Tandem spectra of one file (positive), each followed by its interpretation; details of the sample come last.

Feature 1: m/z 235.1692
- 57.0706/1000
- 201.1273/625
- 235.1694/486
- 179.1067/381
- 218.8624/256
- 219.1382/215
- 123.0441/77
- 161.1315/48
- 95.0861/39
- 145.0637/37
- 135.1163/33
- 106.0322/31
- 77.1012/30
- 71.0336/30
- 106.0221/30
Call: Likely formula C15H22O2 ([M+H]+, ion C15H23O2+). Retention time: 5.6 min.
Peaks: 235.1694 precursor | 219.1382 C14H19O2+ loss of CH4 | 201.1273 C14H17O+ loss of CH6O | 179.1067 C11H15O2+ loss of C4H8 | 123.0441 C7H7O2+ loss of C8H16 | 57.0706 C4H9+ loss of C11H14O2
Possible structures for C15H22O2 [M+H]+ (probability): 33% 3,5-Ditert-butyl-4-hydroxybenzaldehyde, CC(C)(C)c1cc(C=O)cc(C(C)(C)C)c1O | 13% Petasol, C=C(C)C1CC2(C)C(=CC1=O)CCC(O)C2C | 8% 3,5-Di-tert-butylsalicylaldehyde, CC(C)(C)c1cc(C=O)c(O)c(C(C)(C)C)c1 | 46% not listed

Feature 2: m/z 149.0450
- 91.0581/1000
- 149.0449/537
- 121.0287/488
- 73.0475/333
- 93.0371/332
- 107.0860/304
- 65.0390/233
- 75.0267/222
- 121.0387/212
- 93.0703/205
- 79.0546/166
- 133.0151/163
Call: Fragments with one fitting formula: 79.0546 C6H7+. Retention time: 5.6 min.

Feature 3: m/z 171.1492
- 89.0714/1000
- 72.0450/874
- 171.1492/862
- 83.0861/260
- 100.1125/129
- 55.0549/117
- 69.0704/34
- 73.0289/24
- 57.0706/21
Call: Likely formula C9H18N2O ([M+H]+, ion C9H19N2O+). Retention time: 5.7 min.
Peaks: 171.1492 precursor | 100.1125 C6H14N+ loss of C3H5NO | 89.0714 C3H9N2O+ loss of C6H10 | 83.0861 C6H11+ loss of C3H8N2O | 72.0450 C3H6NO+ loss of C6H13N | 55.0549 C4H7+ loss of C5H12N2O
Possible structures for C9H18N2O [M+H]+ (probability): 28% 3-Cyclohexyl-1,1-dimethylurea, CN(C)C(=O)NC1CCCCC1 | 72% not listed

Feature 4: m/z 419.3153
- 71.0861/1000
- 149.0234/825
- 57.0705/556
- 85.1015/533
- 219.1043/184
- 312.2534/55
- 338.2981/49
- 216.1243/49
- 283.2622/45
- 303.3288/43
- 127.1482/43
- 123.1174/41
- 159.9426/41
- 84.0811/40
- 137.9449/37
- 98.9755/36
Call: Likely formula C26H42O4 ([M+H]+, ion C26H43O4+). Retention time: 5.7 min.
Peaks: 149.0234 C8H5O3+ | 127.1482 C9H19+ | 123.1174 C9H15+ | 85.1015 C6H13+ | 71.0861 C5H11+ | 57.0705 C4H9+
Possible structures for C26H42O4 [M+H]+ (probability): 30% Diisononyl phthalate, CC(C)CCCCCCOC(=O)c1ccccc1C(=O)OCCCCCCC(C)C | 5% Bis(3,5,5-trimethylhexyl) phthalate, CC(CCOC(=O)c1ccccc1C(=O)OCCC(C)CC(C)(C)C)CC(C)(C)C | 3% bis(2,4-dimethylheptyl) benzene-1,2-dicarboxylate, CCCC(C)CC(C)COC(=O)c1ccccc1C(=O)OCC(C)CC(C)CCC | 62% not listed

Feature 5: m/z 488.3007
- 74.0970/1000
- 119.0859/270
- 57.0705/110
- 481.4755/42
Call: Best ion formula, uncertain: C28H42NO6+. This scan alone may not settle the call. Retention time: 5.7 min.
Peaks: 119.0859 C9H11+ | 74.0970 C4H12N+ | 57.0705 C4H9+

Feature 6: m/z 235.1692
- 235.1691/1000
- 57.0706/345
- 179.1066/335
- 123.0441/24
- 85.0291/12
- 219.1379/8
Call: Likely 3,5-Ditert-butyl-4-hydroxybenzaldehyde, CC(C)(C)c1cc(C=O)cc(C(C)(C)C)c1O (C15H22O2, [M+H]+). Retention time: 5.7 min.
Peaks: 235.1691 precursor | 179.1066 C11H15O2+ (*c1cc(C=O)cc(C(C)(C)C)c1O) | 123.0441 C7H7O2+ loss of C8H16 | 57.0706 C4H9+ (*C(C)(C)C)
Possible structures for C15H22O2 [M+H]+ (probability): 88% 3,5-Ditert-butyl-4-hydroxybenzaldehyde, CC(C)(C)c1cc(C=O)cc(C(C)(C)C)c1O | 6% 3,5-Di-tert-butylsalicylaldehyde, CC(C)(C)c1cc(C=O)c(O)c(C(C)(C)C)c1 | 6% not listed

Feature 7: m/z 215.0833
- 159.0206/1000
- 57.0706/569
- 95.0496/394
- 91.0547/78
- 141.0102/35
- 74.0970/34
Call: Likely formula C10H15O3P ([M+H]+, ion C10H16O3P+). Retention time: 5.7 min.
Peaks: 159.0206 C6H8O3P+ loss of C4H8 | 91.0547 C7H7+ loss of C3H9O3P | 57.0706 C4H9+ loss of C6H7O3P
Possible structures for C10H15O3P [M+H]+ (probability): 14% tert-butyl(phenoxy)phosphinic acid, CC(C)(C)P(=O)(O)Oc1ccccc1 | 4% (2-tert-butylphenyl) dihydrogen phosphite, CC(C)(C)c1ccccc1OP(O)O | 82% not listed

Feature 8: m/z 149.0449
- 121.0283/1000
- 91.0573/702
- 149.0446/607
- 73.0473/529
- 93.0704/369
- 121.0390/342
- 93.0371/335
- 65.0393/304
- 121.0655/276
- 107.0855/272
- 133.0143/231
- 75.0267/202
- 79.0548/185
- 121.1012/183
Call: Fragments with one fitting formula: 79.0548 C6H7+. Retention time: 5.7 min.

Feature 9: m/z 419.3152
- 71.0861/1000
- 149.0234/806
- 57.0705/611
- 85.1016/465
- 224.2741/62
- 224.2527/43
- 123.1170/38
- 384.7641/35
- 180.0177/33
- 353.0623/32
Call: Likely formula C26H42O4 ([M+H]+, ion C26H43O4+). Retention time: 5.7 min.
Peaks: 149.0234 C8H5O3+ | 85.1016 C6H13+ | 71.0861 C5H11+ | 57.0705 C4H9+
Possible structures for C26H42O4 [M+H]+ (probability): 30% Diisononyl phthalate, CC(C)CCCCCCOC(=O)c1ccccc1C(=O)OCCCCCCC(C)C | 5% Bis(3,5,5-trimethylhexyl) phthalate, CC(CCOC(=O)c1ccccc1C(=O)OCCC(C)CC(C)(C)C)CC(C)(C)C | 3% bis(2,4-dimethylheptyl) benzene-1,2-dicarboxylate, CCCC(C)CC(C)COC(=O)c1ccccc1C(=O)OCC(C)CC(C)CCC | 62% not listed

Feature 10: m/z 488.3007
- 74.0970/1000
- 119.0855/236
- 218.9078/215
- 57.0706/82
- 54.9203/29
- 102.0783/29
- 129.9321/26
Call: Formula candidates: C28H42NO6+, score 0.46. Fragments with one fitting formula: 119.0855 C9H11+, 74.0970 C4H12N+. Retention time: 5.8 min.

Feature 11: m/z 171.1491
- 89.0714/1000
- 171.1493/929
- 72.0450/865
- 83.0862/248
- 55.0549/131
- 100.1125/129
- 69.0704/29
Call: Likely formula C9H18N2O ([M+H]+, ion C9H19N2O+). Retention time: 5.8 min.
Peaks: 171.1493 precursor | 100.1125 C6H14N+ loss of C3H5NO | 89.0714 C3H9N2O+ loss of C6H10 | 83.0862 C6H11+ loss of C3H8N2O | 72.0450 C3H6NO+ loss of C6H13N | 55.0549 C4H7+ loss of C5H12N2O
Possible structures for C9H18N2O [M+H]+ (probability): 28% 3-Cyclohexyl-1,1-dimethylurea, CN(C)C(=O)NC1CCCCC1 | 72% not listed

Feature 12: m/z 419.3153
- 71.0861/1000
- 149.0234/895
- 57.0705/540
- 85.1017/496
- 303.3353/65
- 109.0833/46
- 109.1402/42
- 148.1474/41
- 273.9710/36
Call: Likely formula C26H42O4 ([M+H]+, ion C26H43O4+). Retention time: 5.8 min.
Peaks: 149.0234 C8H5O3+ | 85.1017 C6H13+ | 71.0861 C5H11+ | 57.0705 C4H9+
Possible structures for C26H42O4 [M+H]+ (probability): 30% Diisononyl phthalate, CC(C)CCCCCCOC(=O)c1ccccc1C(=O)OCCCCCCC(C)C | 5% Bis(3,5,5-trimethylhexyl) phthalate, CC(CCOC(=O)c1ccccc1C(=O)OCCC(C)CC(C)(C)C)CC(C)(C)C | 3% bis(2,4-dimethylheptyl) benzene-1,2-dicarboxylate, CCCC(C)CC(C)COC(=O)c1ccccc1C(=O)OCC(C)CC(C)CCC | 62% not listed

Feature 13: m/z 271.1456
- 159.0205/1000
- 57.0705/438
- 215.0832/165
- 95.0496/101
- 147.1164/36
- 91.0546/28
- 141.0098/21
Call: Likely formula C14H23O3P ([M+H]+, ion C14H24O3P+). Retention time: 5.9 min.
Peaks: 215.0832 C10H16O3P+ loss of C4H8 | 159.0205 C6H8O3P+ loss of C8H16 | 57.0705 C4H9+
Possible structures for C14H23O3P [M+H]+ (probability): 36% (2,4-ditert-butylphenyl) dihydrogen phosphite, CC(C)(C)c1ccc(OP(O)O)c(C(C)(C)C)c1 | 64% not listed

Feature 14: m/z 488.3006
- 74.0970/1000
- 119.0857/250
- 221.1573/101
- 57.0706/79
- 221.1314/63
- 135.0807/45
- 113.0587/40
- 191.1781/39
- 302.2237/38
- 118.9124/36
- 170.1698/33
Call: Best ion formula, uncertain: C28H42NO6+. Another ion of the same compound would help confirm this. Retention time: 5.9 min.
Peaks: 135.0807 C9H11O+ | 119.0857 C9H11+ | 74.0970 C4H12N+ | 57.0706 C4H9+

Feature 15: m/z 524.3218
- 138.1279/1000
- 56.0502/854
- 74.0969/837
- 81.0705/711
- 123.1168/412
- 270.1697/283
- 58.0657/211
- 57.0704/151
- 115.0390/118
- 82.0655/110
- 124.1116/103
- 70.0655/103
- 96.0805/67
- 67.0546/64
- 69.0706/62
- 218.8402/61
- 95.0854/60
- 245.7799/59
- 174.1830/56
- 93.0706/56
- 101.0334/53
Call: Best ion formula, uncertain: C28H46NO8+. This scan alone may not settle the call. Retention time: 5.9 min.
Peaks: 138.1279 C9H16N+ | 124.1116 C8H14N+ | 123.1168 C9H15+ | 115.0390 C5H7O3+ | 96.0805 C6H10N+ | 95.0854 C7H11+ | 93.0706 C7H9+ | 82.0655 C5H8N+ | 81.0705 C6H9+ | 74.0969 C4H12N+ | 70.0655 C4H8N+ | 69.0706 C5H9+ | 67.0546 C5H7+ | 58.0657 C3H8N+ | 57.0704 C4H9+ | 56.0502 C3H6N+

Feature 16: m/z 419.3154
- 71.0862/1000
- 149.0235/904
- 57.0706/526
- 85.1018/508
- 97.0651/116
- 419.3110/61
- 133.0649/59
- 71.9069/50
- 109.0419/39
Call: Likely formula C26H42O4 ([M+H]+, ion C26H43O4+). Likely class: Benzene and substituted derivatives. Retention time: 5.9 min.
Peaks: 149.0235 C8H5O3+ | 133.0649 C9H9O+ | 97.0651 C6H9O+ | 85.1018 C6H13+ | 71.0862 C5H11+ | 57.0706 C4H9+
Possible structures for C26H42O4 [M+H]+ (probability): 30% Diisononyl phthalate, CC(C)CCCCCCOC(=O)c1ccccc1C(=O)OCCCCCCC(C)C | 5% Bis(3,5,5-trimethylhexyl) phthalate, CC(CCOC(=O)c1ccccc1C(=O)OCCC(C)CC(C)(C)C)CC(C)(C)C | 3% bis(2,4-dimethylheptyl) benzene-1,2-dicarboxylate, CCCC(C)CC(C)COC(=O)c1ccccc1C(=O)OCC(C)CC(C)CCC | 62% not listed

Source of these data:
Organisms in the study include: Botrytis cinerea, Bacillus subtilis
Instrument: Q Exactive HF
Method: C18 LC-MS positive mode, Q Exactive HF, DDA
Data set: Botrytis-Bacillus - Interaction
Keywords: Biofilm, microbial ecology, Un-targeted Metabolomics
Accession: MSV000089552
